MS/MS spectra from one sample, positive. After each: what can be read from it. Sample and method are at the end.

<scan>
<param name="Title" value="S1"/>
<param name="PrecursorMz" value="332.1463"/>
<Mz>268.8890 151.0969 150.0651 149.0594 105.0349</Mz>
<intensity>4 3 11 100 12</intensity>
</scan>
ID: Tentative formulas, best first: C14H26N3O2S2+ (score 0.32, explains 50%). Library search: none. Eluted at 11.6 min.

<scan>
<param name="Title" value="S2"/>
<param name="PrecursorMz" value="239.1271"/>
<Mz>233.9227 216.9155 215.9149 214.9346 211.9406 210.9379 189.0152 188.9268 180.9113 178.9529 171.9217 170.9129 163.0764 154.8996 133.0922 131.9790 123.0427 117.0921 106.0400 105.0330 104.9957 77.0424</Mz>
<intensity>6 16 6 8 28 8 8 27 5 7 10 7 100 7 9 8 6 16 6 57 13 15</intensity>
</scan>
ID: Likely formula C13H18O4 ([M+H]+, ion C13H19O4+). Eluted at 11.6 min.

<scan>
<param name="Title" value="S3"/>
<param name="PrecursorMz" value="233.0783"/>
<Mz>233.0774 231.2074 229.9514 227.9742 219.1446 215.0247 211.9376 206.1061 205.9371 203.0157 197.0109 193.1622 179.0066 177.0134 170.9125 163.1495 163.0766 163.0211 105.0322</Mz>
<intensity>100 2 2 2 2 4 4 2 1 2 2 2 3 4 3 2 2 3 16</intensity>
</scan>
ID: The ion is C11H14NaO4+. Another ion of the same compound would help confirm this. Eluted at 11.7 min.

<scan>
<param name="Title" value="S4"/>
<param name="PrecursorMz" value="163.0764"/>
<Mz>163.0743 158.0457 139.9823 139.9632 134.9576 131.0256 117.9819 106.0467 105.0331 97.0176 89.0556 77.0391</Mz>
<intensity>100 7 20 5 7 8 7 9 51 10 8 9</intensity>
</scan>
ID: Best ion formula, uncertain: C10H11O2+. This scan alone may not settle the call. Eluted at 11.7 min.

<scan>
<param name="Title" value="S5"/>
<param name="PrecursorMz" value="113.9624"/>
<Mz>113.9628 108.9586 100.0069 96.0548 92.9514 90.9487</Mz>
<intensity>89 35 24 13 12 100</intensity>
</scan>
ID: Reads as inorganic or metal-containing ion. (p = 0.80). Eluted at 12.2 min.

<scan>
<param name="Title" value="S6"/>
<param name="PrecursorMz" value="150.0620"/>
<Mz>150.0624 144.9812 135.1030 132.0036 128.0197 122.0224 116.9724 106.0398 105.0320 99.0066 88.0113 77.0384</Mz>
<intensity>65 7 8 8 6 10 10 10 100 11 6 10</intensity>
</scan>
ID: No formula scored well. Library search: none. Eluted at 12.3 min.

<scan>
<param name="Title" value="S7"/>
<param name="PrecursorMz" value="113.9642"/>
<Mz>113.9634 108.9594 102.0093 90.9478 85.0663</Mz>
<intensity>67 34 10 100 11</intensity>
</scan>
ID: Reads as iron adduct ion (FeC2H4NO+). This scan alone may not settle the call. (p = 0.94). Eluted at 12.4 min.

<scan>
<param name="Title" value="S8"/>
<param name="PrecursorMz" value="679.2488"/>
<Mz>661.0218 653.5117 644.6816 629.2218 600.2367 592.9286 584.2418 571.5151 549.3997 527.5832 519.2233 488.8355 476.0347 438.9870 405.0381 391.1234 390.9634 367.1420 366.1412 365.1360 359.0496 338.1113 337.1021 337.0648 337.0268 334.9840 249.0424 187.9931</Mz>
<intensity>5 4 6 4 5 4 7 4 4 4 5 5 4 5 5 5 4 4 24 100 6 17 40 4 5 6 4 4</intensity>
<label>"" "" "" "C34H29N8O5+" "" "" "" "" "" "" "" "" "" "" "" "" "" "" "" "" "" "" "" "" "" "" "" ""</label>
</scan>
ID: Likely formula C35H34N8O5S ([M+H]+, ion C35H35N8O5S+). This scan alone may not settle the call. (p = 0.70). Eluted at 12.4 min.
Ranked candidates for C35H34N8O5S [M+H]+: [C-]#[N+]C(=Cc1cc2c(s1)-c1ccc(N(C)CCOC(=O)NCc3ccc(COc4nc(N)nc5nc[nH]c45)cc3)cc1C2(C)C)C(=O)OC: 0.21; COC(=O)C(C#N)=Cc1cc2c(s1)-c1ccc(N(C)CCOC(=O)NCc3ccc(COc4nc(N)nc5nc[nH]c45)cc3)cc1C2(C)C: 0.09; other: 0.70

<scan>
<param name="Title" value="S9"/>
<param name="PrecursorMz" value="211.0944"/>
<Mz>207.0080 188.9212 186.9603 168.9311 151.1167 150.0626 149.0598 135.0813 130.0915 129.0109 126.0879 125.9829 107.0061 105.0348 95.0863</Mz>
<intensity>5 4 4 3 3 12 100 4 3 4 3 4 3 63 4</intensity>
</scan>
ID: Best ion formula, uncertain: C9H16NaO4+. This scan alone may not settle the call. Eluted at 12.6 min.

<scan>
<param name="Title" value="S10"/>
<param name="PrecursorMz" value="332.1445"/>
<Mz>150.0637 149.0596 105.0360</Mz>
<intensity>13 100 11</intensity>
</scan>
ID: Tentative formulas, best first: C13H22N3O7+ (score 0.08, explains 52%). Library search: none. Eluted at 12.7 min.

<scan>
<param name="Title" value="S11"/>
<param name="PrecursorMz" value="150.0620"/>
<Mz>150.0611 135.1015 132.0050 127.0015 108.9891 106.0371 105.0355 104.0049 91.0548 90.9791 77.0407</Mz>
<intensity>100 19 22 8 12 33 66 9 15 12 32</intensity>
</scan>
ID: No formula scored well. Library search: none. Eluted at 12.8 min.

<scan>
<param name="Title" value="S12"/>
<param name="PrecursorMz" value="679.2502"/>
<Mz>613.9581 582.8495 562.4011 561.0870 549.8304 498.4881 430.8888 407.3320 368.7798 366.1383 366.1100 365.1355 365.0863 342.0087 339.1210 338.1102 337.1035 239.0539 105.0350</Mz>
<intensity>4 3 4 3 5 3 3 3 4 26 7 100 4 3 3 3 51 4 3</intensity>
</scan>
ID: Tentative formulas, best first: C33H44O13P+ (score 0.16, explains 65%). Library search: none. Eluted at 12.8 min.

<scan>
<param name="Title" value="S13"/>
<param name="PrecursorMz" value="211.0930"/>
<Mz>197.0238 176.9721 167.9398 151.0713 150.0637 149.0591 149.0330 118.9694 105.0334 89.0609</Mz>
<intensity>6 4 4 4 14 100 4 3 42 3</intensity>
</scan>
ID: Best ion formula, uncertain: C9H16NaO4+. The call may need more than this one scan. Eluted at 12.9 min.

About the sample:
Sample origin: Homo sapiens
Mass spectrometer: maXis
Preparation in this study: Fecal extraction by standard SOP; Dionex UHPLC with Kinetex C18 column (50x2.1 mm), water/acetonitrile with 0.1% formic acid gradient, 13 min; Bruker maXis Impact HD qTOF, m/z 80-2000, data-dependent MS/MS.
Sample: material: feces
Title: Danone fermentation study
